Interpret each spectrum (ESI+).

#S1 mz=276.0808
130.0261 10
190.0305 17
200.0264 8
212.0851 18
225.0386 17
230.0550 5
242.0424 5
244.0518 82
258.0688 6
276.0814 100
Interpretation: Likely Collismycin A, COc1cc(-c2ccccn2)nc(C=NO)c1SC (C13H13N3O2S, [M+H]+). Estimated probability 0.81. It comes off at 20.3 min.
Candidates for C13H13N3O2S [M+H]+, with the chance of each: 0.81 Collismycin A, COc1cc(-c2ccccn2)nc(C=NO)c1SC | 0.19 other
Peak assignments: 190.0305: C10H8NOS+ (C3H6N2O lost) | 200.0264: C10H6N3S+ (C3H8O2 lost) | 244.0518: C12H10N3OS+ (CH4O lost) | 258.0688: C13H12N3OS+ (H2O lost) | 276.0814: C13H14N3O2S+ precursor

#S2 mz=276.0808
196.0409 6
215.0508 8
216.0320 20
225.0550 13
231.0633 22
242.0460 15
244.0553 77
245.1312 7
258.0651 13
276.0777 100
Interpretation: Tentatively Collismycin A, COc1cc(-c2ccccn2)nc(C=NO)c1SC (C13H13N3O2S, [M+H]+). Estimated probability 0.56. It comes off at 19.9 min.
Candidates for C13H13N3O2S [M+H]+, with the chance of each: 0.56 Collismycin A, COc1cc(-c2ccccn2)nc(C=NO)c1SC | 0.03 CSc1c(O)cc(-c2cc(C)ccn2)nc1C=NO (in silico) | 0.03 CSc1c(O)cc(-c2cccc(C)n2)nc1C=NO (in silico) | 0.38 other
Peak assignments: 244.0553: C12H10N3OS+ (CH4O lost) | 276.0777: C13H14N3O2S+ precursor

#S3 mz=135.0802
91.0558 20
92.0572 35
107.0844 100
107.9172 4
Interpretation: C9H11O+; most likely C9H10O as [M+H]+. No structure assigned. Likely class: Benzene and substituted derivatives. Estimated probability 0.83. It comes off at 20.2 min.
Candidates for C9H10O [M+H]+, with the chance of each: 0.15 3,4-Dimethylbenzaldehyde, Cc1ccc(C=O)cc1C | 0.07 2,4-Dimethylbenzaldehyde, Cc1ccc(C=O)c(C)c1 | 0.04 3,5-Dimethylbenzaldehyde, Cc1cc(C)cc(C=O)c1 | 0.74 other
Peak assignments: 91.0558: C7H7+ (C2H4O lost) | 107.0844: C8H11+ (CO lost)

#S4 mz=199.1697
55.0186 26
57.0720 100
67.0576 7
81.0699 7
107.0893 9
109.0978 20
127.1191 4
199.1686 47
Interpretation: Composition C12H23O2+; not identified further. A better scan would help confirm this. Much of the strong signal is not assigned to this ion. It comes off at 20.0 min.

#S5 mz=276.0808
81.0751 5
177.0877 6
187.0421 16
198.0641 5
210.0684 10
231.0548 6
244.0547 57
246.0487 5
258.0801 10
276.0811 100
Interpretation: Likely Collismycin A, COc1cc(-c2ccccn2)nc(C=NO)c1SC (C13H13N3O2S, [M+H]+). Estimated probability 0.81. It comes off at 20.1 min.
Candidates for C13H13N3O2S [M+H]+, with the chance of each: 0.81 Collismycin A, COc1cc(-c2ccccn2)nc(C=NO)c1SC | 0.19 other
Peak assignments: 198.0641: C11H8N3O+ (C2H6OS lost) | 210.0684: C9H12N3OS+ (C4H2O lost) | 244.0547: C12H10N3OS+ (CH4O lost) | 276.0811: C13H14N3O2S+ precursor

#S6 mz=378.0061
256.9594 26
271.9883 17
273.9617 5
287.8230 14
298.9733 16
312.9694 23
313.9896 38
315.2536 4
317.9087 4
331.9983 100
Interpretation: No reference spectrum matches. Tentative formulas, best first: C14H8N3O8S+ (score 0.12, explains 77%). Losses from the precursor: CH2O2 to 331.9983, CH2O2 + H2O to 313.9896. It comes off at 19.3 min.

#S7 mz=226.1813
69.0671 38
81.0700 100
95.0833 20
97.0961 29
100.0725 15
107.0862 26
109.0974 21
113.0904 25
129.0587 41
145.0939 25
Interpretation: Best ion formula, uncertain: C13H24NO2+. Much of the strong signal is not assigned to this ion. It comes off at 19.9 min.

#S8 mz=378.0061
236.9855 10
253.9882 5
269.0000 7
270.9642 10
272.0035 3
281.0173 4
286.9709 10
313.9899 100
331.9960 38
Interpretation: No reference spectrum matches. Tentative formulas, best first: C14H8N3O8S+ (score 0.12, explains 97%). Losses from the precursor: CH2O2 + H2O to 313.9899, C2H8NO4P to 236.9855. It comes off at 20.0 min.

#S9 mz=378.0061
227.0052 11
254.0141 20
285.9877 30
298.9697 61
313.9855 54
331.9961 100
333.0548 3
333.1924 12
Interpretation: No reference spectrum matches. Tentative formulas, best first: C10H8N3O13+ (score 0.08, explains 85%). It comes off at 19.5 min.

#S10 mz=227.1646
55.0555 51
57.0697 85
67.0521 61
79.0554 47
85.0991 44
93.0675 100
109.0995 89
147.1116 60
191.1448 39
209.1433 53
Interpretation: C13H23O3+; most likely C13H22O3 as [M+H]+. No structure assigned. Much of the strong signal is not assigned to this ion. It comes off at 19.9 min.

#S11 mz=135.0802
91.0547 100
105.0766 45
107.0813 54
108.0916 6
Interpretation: C9H11O+; most likely C9H10O as [M+H]+. No structure assigned. A better scan would help confirm this. Estimated probability 0.79. It comes off at 19.9 min.
Candidates for C9H10O [M+H]+, with the chance of each: 0.21 2,4-Dimethylbenzaldehyde, Cc1ccc(C=O)c(C)c1 | 0.15 3,4-Dimethylbenzaldehyde, Cc1ccc(C=O)cc1C | 0.04 3,5-Dimethylbenzaldehyde, Cc1cc(C)cc(C=O)c1 | 0.03 2,5-dimethylbenzaldehyde, Cc1ccc(C)c(C=O)c1 | 0.57 other
Peak assignments: 91.0547: C7H7+ (C2H4O lost)

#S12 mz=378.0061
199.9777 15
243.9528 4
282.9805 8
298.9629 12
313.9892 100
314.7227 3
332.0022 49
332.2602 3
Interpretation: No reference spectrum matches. No confident formula. Losses from the precursor: CH2O2 to 332.0022, CH2O2 + H2O to 313.9892. It comes off at 19.1 min.

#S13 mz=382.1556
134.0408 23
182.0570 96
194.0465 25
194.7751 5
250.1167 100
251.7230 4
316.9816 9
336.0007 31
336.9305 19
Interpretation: Tentatively CSc1nc(NCC=C(C)C)c2ncn(C3OC(CO)C(O)C3O)c2n1 (C16H23N5O4S, [M+H]+). Estimated probability 0.67. It comes off at 19.5 min.
Candidates for C16H23N5O4S [M+H]+, with the chance of each: 0.67 CSc1nc(NCC=C(C)C)c2ncn(C3OC(CO)C(O)C3O)c2n1 | 0.33 other
Peak assignments: 250.1167: C12H16N3O3+

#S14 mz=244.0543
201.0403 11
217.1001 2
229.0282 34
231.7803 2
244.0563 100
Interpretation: Best ion formula, uncertain: C12H10N3OS+. May be an in-source fragment. Estimated probability 0.65. It comes off at 19.1 min.

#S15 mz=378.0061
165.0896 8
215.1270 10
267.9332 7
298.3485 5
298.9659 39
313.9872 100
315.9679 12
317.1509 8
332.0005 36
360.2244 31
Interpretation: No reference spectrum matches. No confident formula. Losses from the precursor: CH2O2 to 332.0005, CH2O2 + H2O to 313.9872. It comes off at 19.9 min.

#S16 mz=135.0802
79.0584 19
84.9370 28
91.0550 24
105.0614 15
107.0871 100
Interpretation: C9H11O+; most likely C9H10O as [M+H]+. No structure assigned. Likely class: Benzene and substituted derivatives. A better scan would help confirm this. Estimated probability 0.82. It comes off at 19.7 min.
Candidates for C9H10O [M+H]+, with the chance of each: 0.13 3,4-Dimethylbenzaldehyde, Cc1ccc(C=O)cc1C | 0.07 2,4-Dimethylbenzaldehyde, Cc1ccc(C=O)c(C)c1 | 0.04 3,5-Dimethylbenzaldehyde, Cc1cc(C)cc(C=O)c1 | 0.76 other
Peak assignments: 91.0550: C7H7+ (C2H4O lost) | 107.0871: C8H11+ (CO lost)

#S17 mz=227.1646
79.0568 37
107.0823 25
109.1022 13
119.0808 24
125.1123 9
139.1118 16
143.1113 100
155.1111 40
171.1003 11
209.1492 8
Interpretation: Composition C13H23O3+; not identified further. A better scan would help confirm this. Much of the strong signal is not assigned to this ion. It comes off at 19.7 min.

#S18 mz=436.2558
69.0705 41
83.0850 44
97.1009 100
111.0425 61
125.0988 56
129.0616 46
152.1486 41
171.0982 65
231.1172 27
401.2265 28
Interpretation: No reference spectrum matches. No confident formula. By mass alone: 97.1009 C7H13+, 83.0850 C6H11+, 69.0705 C5H9+. It comes off at 20.1 min.

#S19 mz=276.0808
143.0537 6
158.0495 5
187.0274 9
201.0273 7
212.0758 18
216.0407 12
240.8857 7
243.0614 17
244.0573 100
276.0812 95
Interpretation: Best ion formula, uncertain: C13H14N3O2S+. Much of the strong signal is not assigned to this ion. It comes off at 19.3 min.

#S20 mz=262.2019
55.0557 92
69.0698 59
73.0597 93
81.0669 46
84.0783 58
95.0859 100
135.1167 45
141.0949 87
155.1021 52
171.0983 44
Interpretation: Best ion formula, uncertain: C13H28NO4+. This ion alone may not settle the call. Much of the strong signal is not assigned to this ion. It comes off at 20.0 min.

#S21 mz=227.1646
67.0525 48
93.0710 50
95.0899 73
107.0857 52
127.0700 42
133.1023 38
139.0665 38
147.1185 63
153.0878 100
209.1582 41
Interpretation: Best ion formula, uncertain: C13H23O3+. Much of the strong signal is not assigned to this ion. It comes off at 20.3 min.

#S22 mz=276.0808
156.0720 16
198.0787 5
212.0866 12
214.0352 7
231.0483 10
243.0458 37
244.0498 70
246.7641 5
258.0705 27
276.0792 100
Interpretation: Tentatively Collismycin A, COc1cc(-c2ccccn2)nc(C=NO)c1SC (C13H13N3O2S, [M+H]+). It comes off at 19.4 min.

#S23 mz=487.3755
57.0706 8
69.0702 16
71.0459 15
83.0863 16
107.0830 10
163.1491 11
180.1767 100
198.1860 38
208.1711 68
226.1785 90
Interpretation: Best ion formula, uncertain: C26H51N2O6+. Estimated probability 0.81. It comes off at 20.0 min.
Peak assignments: 57.0706: C4H9+ | 69.0702: C5H9+ | 83.0863: C6H11+ | 107.0830: C3H11N2O2+ | 163.1491: C12H19+ | 198.1860: C12H24NO+ | 208.1711: C13H22NO+ | 226.1785: C13H24NO2+

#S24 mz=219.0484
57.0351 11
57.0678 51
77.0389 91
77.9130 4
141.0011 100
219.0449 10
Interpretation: Likely Diphenylsulfone, O=S(=O)(c1ccccc1)c1ccccc1 (C12H10O2S, [M+H]+). Likely class: Benzene and substituted derivatives. Estimated probability 0.72. It comes off at 20.2 min.
Candidates for C12H10O2S [M+H]+, with the chance of each: 0.72 Diphenylsulfone, O=S(=O)(c1ccccc1)c1ccccc1 | 0.28 other
Peak assignments: 57.0351: C3H5O+ | 77.0389: C6H5+ phenyl | 141.0011: C6H5O2S+ (piece *S(=O)(=O)c1ccccc1) | 219.0449: C12H11O2S+ precursor

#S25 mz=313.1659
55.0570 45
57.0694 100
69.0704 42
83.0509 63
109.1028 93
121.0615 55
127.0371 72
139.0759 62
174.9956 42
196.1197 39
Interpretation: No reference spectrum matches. Tentative formulas, best first: C17H21N4O2+ (score 0.28, explains 62%). By mass alone: 109.1028 C8H13+, 83.0509 C5H7O+, 69.0704 C5H9+, 57.0694 C4H9+. It comes off at 20.1 min.

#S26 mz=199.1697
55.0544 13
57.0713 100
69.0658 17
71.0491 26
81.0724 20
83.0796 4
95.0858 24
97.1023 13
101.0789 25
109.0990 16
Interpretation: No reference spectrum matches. Tentative formulas, best first: C12H23O2+ (score 0.47, explains 58%). By mass alone: 97.1023 C7H13+, 57.0713 C4H9+, 55.0544 C4H7+. It comes off at 20.2 min.

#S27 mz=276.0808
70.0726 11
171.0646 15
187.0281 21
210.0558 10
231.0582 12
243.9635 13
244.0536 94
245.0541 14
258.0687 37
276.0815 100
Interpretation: Likely Collismycin A, COc1cc(-c2ccccn2)nc(C=NO)c1SC (C13H13N3O2S, [M+H]+). Estimated probability 0.83. It comes off at 19.0 min.
Candidates for C13H13N3O2S [M+H]+, with the chance of each: 0.83 Collismycin A, COc1cc(-c2ccccn2)nc(C=NO)c1SC | 0.17 other
Peak assignments: 231.0582: C12H11N2OS+ (CH3NO lost) | 244.0536: C12H10N3OS+ (CH4O lost) | 258.0687: C13H12N3OS+ (H2O lost) | 276.0815: C13H14N3O2S+ precursor

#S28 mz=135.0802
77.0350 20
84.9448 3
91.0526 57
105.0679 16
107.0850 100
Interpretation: C9H11O+; most likely C9H10O as [M+H]+. No structure assigned. Likely class: Benzene and substituted derivatives. Estimated probability 0.85. It comes off at 20.2 min.
Candidates for C9H10O [M+H]+, with the chance of each: 0.15 3,4-Dimethylbenzaldehyde, Cc1ccc(C=O)cc1C | 0.07 2,4-Dimethylbenzaldehyde, Cc1ccc(C=O)c(C)c1 | 0.04 3,5-Dimethylbenzaldehyde, Cc1cc(C)cc(C=O)c1 | 0.74 other
Peak assignments: 91.0526: C7H7+ (C2H4O lost) | 105.0679: C8H9+ (CH2O lost) | 107.0850: C8H11+ (CO lost)

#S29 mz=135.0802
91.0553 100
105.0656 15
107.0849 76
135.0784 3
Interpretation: C9H11O+; most likely C9H10O as [M+H]+. No structure assigned. Likely class: Benzene and substituted derivatives. Estimated probability 0.85. It comes off at 20.4 min.
Candidates for C9H10O [M+H]+, with the chance of each: 0.15 3,4-Dimethylbenzaldehyde, Cc1ccc(C=O)cc1C | 0.07 2,4-Dimethylbenzaldehyde, Cc1ccc(C=O)c(C)c1 | 0.04 3,5-Dimethylbenzaldehyde, Cc1cc(C)cc(C=O)c1 | 0.74 other
Peak assignments: 91.0553: C7H7+ (C2H4O lost) | 107.0849: C8H11+ (CO lost) | 135.0784: C9H11O+ precursor

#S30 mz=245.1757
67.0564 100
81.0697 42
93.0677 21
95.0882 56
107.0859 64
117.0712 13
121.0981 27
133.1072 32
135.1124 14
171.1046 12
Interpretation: Best ion formula, uncertain: C13H25O4+. Much of the strong signal is not assigned to this ion. It comes off at 19.8 min.

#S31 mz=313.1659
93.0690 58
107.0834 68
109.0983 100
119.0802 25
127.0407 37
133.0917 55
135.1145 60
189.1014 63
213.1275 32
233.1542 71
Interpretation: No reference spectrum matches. No confident formula. It comes off at 20.3 min.

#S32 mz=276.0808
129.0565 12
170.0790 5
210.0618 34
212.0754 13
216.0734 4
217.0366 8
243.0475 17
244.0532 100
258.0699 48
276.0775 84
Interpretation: Tentatively Collismycin A, COc1cc(-c2ccccn2)nc(C=NO)c1SC (C13H13N3O2S, [M+H]+). Likely class: Pyridines and derivatives. Estimated probability 0.69. It comes off at 19.5 min.
Candidates for C13H13N3O2S [M+H]+, with the chance of each: 0.69 Collismycin A, COc1cc(-c2ccccn2)nc(C=NO)c1SC | 0.31 other
Peak assignments: 244.0532: C12H10N3OS+ (CH4O lost) | 258.0699: C13H12N3OS+ (H2O lost) | 276.0775: C13H14N3O2S+ precursor

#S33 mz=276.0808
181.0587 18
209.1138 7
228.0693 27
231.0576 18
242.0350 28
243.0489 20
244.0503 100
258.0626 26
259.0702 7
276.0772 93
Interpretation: Likely Collismycin A, COc1cc(-c2ccccn2)nc(C=NO)c1SC (C13H13N3O2S, [M+H]+). It comes off at 20.1 min.

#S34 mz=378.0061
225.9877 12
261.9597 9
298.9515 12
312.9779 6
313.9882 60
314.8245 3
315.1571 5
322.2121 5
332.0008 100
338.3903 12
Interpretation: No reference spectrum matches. Tentative formulas, best first: C10H8N3O13+ (score 0.50, explains 73%). Losses from the precursor: CH2O2 to 332.0008, CH2O2 + H2O to 313.9882. It comes off at 19.3 min.

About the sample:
Source: Nocardia sp.
Acquired on: 6530A Q-TOF LC/MS
Latitude and longitude as deposited: 26.59 N, 102.03 W
Strain: CC227C
Project: Mexican Actinobacterial Isolates
